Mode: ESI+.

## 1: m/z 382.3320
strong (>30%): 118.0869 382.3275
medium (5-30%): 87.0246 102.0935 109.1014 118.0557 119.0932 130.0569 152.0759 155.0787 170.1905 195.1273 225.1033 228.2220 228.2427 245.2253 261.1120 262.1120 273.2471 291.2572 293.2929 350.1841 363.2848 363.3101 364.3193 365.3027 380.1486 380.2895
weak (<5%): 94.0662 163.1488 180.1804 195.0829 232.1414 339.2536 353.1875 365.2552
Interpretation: Peaks explained: 364.3193 C23H42NO2+, 118.0869 C5H12NO2+. Best ion formula, uncertain: C23H44NO3+. (p = 0.79). It comes off at 6.3 min.

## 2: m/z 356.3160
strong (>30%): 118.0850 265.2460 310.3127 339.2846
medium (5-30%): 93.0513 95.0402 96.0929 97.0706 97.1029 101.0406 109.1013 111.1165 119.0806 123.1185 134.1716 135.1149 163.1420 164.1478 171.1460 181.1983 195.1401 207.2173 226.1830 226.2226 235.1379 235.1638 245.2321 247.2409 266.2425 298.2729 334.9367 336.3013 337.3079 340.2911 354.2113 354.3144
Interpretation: Mass differences fit CH2O2 to 310.3127. Main product ions: 310.3127 C20H40NO+, 118.0850 C5H12NO2+. Best ion formula, uncertain: C21H42NO3+. It comes off at 7.4 min.

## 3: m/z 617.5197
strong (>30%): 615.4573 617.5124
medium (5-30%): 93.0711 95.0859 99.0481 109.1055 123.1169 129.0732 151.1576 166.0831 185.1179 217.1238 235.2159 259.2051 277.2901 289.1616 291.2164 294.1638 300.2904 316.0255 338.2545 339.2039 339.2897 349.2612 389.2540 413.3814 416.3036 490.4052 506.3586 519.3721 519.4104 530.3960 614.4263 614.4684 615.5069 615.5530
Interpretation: Small ions: 95.0859 C7H11+, 93.0711 C7H9+. It comes off at 8.5 min.

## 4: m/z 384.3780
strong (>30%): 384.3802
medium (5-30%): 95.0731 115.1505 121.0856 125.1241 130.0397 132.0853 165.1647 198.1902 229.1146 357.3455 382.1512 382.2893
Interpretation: Best ion formula, uncertain: C24H50NO2+. A better scan would help confirm this. It comes off at 9.0 min.

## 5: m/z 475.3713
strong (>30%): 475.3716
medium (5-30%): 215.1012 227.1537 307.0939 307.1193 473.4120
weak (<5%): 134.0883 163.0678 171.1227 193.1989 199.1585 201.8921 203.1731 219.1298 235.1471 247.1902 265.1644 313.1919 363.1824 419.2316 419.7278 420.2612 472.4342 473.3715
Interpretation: Best ion formula, uncertain: C28H52NaO4+. This ion alone may not settle the call. It comes off at 9.0 min.

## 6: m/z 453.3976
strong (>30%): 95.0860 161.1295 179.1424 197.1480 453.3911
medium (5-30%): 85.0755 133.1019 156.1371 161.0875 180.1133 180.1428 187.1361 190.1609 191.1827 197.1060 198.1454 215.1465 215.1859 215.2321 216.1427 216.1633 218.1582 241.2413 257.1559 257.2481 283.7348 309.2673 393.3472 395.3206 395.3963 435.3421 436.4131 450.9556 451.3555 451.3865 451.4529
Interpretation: Best ion formula, uncertain: C28H53O4+. A better scan would help confirm this. Much of the strong signal is not assigned to this ion. It comes off at 9.0 min.

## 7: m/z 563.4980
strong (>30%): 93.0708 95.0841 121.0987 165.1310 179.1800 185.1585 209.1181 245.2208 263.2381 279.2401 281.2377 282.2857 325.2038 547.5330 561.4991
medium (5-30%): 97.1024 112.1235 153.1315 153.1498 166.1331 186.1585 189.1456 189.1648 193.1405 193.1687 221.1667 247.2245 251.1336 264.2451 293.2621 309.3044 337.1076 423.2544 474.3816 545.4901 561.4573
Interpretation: Mass differences fit H2O to 545.4901. Best ion formula, uncertain: C36H67O4+. A better scan would help confirm this. Much of the strong signal is not assigned to this ion. It comes off at 9.2 min.

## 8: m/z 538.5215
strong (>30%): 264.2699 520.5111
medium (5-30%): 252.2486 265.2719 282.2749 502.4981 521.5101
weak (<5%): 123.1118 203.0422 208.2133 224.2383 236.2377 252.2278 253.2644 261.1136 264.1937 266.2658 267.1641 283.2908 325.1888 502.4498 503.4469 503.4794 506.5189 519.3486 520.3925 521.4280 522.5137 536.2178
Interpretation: Mass differences fit H2O to 520.5111. Likely the lipid Cer 34:1;O2 (C34H67NO3, [M+H]+). A better scan would help confirm this. (p = 0.83). It comes off at 9.8 min.

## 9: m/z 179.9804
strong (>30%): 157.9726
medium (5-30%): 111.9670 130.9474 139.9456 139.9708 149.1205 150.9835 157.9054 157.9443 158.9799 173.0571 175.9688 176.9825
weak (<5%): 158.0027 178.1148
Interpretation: Reads as inorganic or metal-containing ion. A better scan would help confirm this. (p = 0.72). It comes off at 10.0 min.

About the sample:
Organism or sample type: Homo sapiens
Instrument: maXis
This injection: material: skin swab; method: reverse phase C18, positive ESI, maXis II; extract: 80% methanol; treatment: decomposition of donor body outdoors; clinical group: deceased
Data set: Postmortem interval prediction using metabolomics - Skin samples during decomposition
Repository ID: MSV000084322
